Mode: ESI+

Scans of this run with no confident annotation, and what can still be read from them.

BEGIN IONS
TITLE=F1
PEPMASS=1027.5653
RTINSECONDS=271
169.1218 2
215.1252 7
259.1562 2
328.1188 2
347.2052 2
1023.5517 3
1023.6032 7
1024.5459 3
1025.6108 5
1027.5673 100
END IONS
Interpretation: Fragments with one fitting formula: 169.1218 C10H17O2+.

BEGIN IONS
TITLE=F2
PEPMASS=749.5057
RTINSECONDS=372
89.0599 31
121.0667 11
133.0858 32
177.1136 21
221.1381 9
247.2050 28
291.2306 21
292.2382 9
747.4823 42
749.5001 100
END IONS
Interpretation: C39H73O13+; most likely C39H72O13 as [M+H]+. No structure assigned. Estimated probability 0.74.
Structure candidates for C39H72O13 [M+H]+, most likely first: CCCCCCCCCc1ccc(OCCOCCOCCOCCOCCOCCOCCOCCOCCOCCOCCOCCO)cc1 (0.38); CCCCCCC(C)(C)c1ccc(OCCOCCOCCOCCOCCOCCOCCOCCOCCOCCOCCOCCO)cc1 (0.05); CCC(C)CCC(CC)c1ccc(OCCOCCOCCOCCOCCOCCOCCOCCOCCOCCOCCOCCO)cc1 (0.03); not listed (0.54)
Annotated peaks: 89.0599 C4H9O2+; 133.0858 C6H13O3+; 221.1381 C10H21O5+; 247.2050 C17H27O+; 291.2306 C19H31O2+; 292.2382 C19H32O2+•; 749.5001 precursor

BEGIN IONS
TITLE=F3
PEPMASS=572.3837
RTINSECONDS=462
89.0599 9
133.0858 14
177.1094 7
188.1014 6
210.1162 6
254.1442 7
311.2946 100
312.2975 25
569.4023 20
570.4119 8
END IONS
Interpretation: Fragments with one fitting formula: 133.0858 C6H13O3+, 89.0599 C4H9O2+.

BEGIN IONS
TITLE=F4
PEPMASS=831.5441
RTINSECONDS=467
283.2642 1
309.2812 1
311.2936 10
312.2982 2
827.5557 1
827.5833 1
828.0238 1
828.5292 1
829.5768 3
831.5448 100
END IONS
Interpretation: No annotation.

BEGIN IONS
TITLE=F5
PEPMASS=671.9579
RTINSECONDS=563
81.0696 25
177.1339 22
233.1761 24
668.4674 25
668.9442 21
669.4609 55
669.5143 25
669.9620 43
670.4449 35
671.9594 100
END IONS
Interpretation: Fragments with one fitting formula: 81.0696 C6H9+.
